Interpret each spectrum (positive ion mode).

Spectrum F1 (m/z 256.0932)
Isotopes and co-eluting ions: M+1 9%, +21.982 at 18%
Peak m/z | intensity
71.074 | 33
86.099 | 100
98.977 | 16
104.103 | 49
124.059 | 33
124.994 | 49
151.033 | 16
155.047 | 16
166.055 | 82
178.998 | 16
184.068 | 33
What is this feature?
Tentative composition C8H19NO6P+. Much of the strong signal is not assigned to this ion. Eluted at 351 s.

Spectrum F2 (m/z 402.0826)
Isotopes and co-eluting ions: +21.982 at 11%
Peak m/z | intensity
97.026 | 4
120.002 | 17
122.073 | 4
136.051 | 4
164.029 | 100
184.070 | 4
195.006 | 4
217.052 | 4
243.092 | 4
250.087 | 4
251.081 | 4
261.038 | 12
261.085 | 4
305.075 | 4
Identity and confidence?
Ranked ion formulas (unconfirmed): C17H16ClF3N3O3+ (100% of fragment height). Eluted at 351 s.

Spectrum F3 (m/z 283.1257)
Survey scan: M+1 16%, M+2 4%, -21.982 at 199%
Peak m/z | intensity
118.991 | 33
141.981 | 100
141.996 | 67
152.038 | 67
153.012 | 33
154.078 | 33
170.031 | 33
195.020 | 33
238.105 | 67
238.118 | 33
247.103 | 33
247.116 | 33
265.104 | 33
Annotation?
Composition C11H20N2NaO5+; not identified further. This ion alone may not settle the call. Much of the strong signal is not assigned to this ion. Eluted at 353 s.

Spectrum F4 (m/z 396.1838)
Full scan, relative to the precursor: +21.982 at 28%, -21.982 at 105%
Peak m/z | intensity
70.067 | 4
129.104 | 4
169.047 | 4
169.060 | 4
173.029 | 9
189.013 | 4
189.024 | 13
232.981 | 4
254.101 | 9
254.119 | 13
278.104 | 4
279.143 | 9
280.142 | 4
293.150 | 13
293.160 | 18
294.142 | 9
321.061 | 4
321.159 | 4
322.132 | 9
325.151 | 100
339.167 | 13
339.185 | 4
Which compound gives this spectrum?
Tentative composition C16H26N7O3S+. This ion alone may not settle the call. Eluted at 353 s.

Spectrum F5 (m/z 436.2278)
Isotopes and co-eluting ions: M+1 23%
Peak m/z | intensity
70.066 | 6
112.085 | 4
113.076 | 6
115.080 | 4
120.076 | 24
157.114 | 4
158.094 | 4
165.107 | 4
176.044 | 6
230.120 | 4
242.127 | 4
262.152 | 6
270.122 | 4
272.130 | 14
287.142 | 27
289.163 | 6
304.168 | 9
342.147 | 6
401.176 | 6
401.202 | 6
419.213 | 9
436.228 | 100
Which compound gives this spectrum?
By mass alone: 70.066 C4H8N+. Eluted at 353 s.

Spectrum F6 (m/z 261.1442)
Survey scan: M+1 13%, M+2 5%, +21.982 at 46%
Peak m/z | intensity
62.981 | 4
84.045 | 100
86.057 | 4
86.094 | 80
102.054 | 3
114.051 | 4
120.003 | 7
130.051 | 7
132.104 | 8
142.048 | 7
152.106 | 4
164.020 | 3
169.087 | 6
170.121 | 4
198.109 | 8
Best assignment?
[M+H]+ of C11H20N2O5; a weak lead is gamma-Glutamylleucine, CC(C)CC(NC(=O)CCC(N)C(=O)O)C(=O)O or something close to it. Likely class: Carboxylic acids and derivatives. This scan alone may not settle the call. Confidence 0.54. Eluted at 353 s.
Candidates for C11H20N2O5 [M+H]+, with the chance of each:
gamma-Glutamylleucine, CC(C)CC(NC(=O)CCC(N)C(=O)O)C(=O)O (0.54)
gamma-Glu-Ile, CCC(C)C(NC(=O)CCC(N)C(=O)O)C(=O)O (0.13)
2-[[(4S)-4-amino-4-carboxybutanoyl]amino]hexanoic acid, CCCCC(NC(=O)CCC(N)C(=O)O)C(=O)O (0.07)
other (0.26)
Peaks:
84.045 = C4H6NO+
130.051 = C5H8NO3+
169.087 = C9H13O3+ (C2H8N2O2 lost)

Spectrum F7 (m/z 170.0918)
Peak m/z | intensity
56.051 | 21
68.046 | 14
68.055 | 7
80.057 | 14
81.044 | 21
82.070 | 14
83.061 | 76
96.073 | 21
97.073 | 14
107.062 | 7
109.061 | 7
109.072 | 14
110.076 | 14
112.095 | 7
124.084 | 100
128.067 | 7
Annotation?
Composition C7H12N3O2+; not identified further. This ion alone may not settle the call. Eluted at 354 s.

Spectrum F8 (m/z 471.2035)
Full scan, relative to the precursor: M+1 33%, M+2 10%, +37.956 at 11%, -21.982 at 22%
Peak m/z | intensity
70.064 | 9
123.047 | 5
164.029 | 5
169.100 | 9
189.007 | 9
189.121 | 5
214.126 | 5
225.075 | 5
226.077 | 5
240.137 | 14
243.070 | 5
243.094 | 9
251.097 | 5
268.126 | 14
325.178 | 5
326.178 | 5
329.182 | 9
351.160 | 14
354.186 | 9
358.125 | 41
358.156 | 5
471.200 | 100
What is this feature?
Neutral losses: C8H13NO5 to 268.126. By mass alone: 70.064 C4H8N+. Ranked ion formulas (unconfirmed): C24H31N4O4S+ (93% of fragment height). Eluted at 355 s.

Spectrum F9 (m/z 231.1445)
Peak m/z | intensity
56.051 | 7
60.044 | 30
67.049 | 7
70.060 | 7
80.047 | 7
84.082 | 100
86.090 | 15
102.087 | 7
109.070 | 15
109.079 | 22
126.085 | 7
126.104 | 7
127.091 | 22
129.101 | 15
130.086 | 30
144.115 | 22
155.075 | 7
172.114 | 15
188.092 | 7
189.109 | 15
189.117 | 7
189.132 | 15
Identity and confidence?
Tentative composition C9H19N4O3+. The call may need more than this one scan. Confidence 0.74. Eluted at 355 s.
Candidates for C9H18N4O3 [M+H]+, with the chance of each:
2-acetamido-6-(diaminomethylideneamino)hexanoic acid, CC(=O)NC(CCCCN=C(N)N)C(=O)O (0.33)
other (0.67)
Peaks:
60.044 = C2H6NO+
84.082 = C5H10N+
129.101 = C6H13N2O+
130.086 = C6H12NO2+

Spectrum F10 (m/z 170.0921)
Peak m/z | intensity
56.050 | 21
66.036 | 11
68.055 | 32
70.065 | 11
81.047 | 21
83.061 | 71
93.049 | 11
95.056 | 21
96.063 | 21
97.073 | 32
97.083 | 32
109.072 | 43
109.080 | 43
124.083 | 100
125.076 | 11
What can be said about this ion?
Composition C7H12N3O2+; not identified further. This ion alone may not settle the call. Much of the strong signal is not assigned to this ion. Eluted at 356 s.

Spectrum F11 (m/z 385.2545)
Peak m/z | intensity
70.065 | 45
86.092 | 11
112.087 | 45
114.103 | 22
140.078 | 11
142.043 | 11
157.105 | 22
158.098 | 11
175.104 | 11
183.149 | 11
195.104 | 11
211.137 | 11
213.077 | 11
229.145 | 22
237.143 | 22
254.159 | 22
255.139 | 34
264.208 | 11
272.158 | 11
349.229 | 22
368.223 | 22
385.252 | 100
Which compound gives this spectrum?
[M+H]+ of C17H32N6O4; a weak lead is Ile-Pro-Arg, CCC(C)C(N)C(=O)N1CCCC1C(=O)NC(CCCN=C(N)N)C(=O)O or something close to it. This scan alone may not settle the call. Confidence 0.65. Eluted at 356 s.
Peaks:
70.065 = C4H8N+
112.087 = C5H10N3+
114.103 = C5H12N3+
183.149 = C10H19N2O+
229.145 = C12H21O4+
254.159 = C11H20N5O2+
264.208 = C15H26N3O+
385.252 = C17H33N6O4+ (precursor)

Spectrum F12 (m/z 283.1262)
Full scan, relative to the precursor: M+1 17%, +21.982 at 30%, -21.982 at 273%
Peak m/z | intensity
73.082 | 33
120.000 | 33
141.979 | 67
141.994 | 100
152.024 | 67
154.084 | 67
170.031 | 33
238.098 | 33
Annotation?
Composition C11H20N2NaO5+; not identified further. This ion alone may not settle the call. Much of the strong signal is not assigned to this ion. Eluted at 357 s.

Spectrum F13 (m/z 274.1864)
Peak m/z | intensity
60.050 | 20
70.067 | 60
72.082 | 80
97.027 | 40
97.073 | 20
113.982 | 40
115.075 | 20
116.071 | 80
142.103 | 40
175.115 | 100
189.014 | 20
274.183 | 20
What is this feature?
Tentative composition C11H24N5O3+. Much of the strong signal is not assigned to this ion. Eluted at 358 s.

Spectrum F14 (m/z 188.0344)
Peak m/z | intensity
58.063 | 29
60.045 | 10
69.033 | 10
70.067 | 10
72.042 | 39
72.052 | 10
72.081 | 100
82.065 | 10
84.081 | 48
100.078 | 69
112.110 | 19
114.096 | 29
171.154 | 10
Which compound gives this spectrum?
Composition C5H11NNaO3S+; not identified further. This ion alone may not settle the call. The spectrum may be mixed. Eluted at 358 s.

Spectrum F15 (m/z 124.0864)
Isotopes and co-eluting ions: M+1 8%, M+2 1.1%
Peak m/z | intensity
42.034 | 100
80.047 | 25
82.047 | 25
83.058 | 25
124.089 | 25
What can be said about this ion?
Tentative composition C6H10N3+. Likely class: Organonitrogen compounds. Possibly formed in the source. Confidence 0.63. Eluted at 359 s.
Peaks:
42.034 = C2H4N+ (C4H6N2 lost)

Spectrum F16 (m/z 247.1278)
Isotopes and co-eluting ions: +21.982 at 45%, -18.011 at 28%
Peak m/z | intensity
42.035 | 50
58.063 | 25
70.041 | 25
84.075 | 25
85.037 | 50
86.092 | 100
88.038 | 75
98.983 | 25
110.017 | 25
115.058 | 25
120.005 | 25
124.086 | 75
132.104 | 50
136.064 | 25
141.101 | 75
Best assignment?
Tentative composition C10H19N2O5+. The call may need more than this one scan. Much of the strong signal is not assigned to this ion. Eluted at 360 s.

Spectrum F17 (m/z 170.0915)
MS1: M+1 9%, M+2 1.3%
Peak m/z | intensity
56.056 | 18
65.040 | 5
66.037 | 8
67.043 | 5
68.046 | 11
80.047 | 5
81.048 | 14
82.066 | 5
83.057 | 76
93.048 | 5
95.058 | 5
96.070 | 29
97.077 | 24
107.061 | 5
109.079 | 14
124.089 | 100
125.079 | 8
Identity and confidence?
Tentative composition C7H12N3O2+. This ion alone may not settle the call. Much of the strong signal is not assigned to this ion. Eluted at 361 s.

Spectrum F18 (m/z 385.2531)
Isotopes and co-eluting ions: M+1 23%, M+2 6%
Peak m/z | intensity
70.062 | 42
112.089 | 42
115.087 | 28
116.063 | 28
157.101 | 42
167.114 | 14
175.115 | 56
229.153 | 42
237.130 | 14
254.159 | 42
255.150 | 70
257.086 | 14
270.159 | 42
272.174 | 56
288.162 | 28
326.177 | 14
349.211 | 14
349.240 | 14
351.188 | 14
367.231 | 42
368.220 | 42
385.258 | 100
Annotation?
[M+H]+ of C17H32N6O4; a weak lead is Ile-Pro-Arg, CCC(C)C(N)C(=O)N1CCCC1C(=O)NC(CCCN=C(N)N)C(=O)O or something close to it. This scan alone may not settle the call. Confidence 0.60. Eluted at 361 s.
Peaks:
115.087 = C5H11N2O+
157.101 = C12H13+
167.114 = C4H15N4O3+
229.153 = C11H21N2O3+
237.130 = C6H17N6O4+
254.159 = C11H20N5O2+
270.159 = C16H20N3O+
272.174 = C16H22N3O+
385.258 = C17H33N6O4+ (precursor)

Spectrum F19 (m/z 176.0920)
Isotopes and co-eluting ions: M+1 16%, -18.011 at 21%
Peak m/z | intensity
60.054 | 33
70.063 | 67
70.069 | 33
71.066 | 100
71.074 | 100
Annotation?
Tentative composition C7H14NO4+. This scan alone may not settle the call. Eluted at 362 s.

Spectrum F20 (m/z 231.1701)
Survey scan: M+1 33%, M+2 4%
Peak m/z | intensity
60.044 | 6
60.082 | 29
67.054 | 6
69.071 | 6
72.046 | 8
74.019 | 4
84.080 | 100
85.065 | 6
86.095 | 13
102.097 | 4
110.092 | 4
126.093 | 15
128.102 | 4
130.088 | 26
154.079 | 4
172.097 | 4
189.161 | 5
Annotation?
By mass alone: 84.080 C5H10N+, 69.071 C5H9+, 60.082 C3H10N+, 60.044 C2H6NO+. Eluted at 362 s.

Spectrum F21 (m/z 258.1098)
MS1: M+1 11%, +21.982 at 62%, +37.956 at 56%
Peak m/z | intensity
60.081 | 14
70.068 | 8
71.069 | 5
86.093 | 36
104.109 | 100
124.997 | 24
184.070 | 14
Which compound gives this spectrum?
Composition C8H21NO6P+; not identified further. This ion alone may not settle the call. Much of the strong signal is not assigned to this ion. Eluted at 362 s.

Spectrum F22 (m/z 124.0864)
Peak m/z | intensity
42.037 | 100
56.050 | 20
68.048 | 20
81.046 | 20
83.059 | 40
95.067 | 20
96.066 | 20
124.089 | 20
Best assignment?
Composition C6H10N3+; not identified further. Possibly formed in the source. Much of the strong signal is not assigned to this ion. Eluted at 363 s.

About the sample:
Organism: Homo sapiens
Mass spectrometer: ABI Sciex 6600 TripleTOF
Study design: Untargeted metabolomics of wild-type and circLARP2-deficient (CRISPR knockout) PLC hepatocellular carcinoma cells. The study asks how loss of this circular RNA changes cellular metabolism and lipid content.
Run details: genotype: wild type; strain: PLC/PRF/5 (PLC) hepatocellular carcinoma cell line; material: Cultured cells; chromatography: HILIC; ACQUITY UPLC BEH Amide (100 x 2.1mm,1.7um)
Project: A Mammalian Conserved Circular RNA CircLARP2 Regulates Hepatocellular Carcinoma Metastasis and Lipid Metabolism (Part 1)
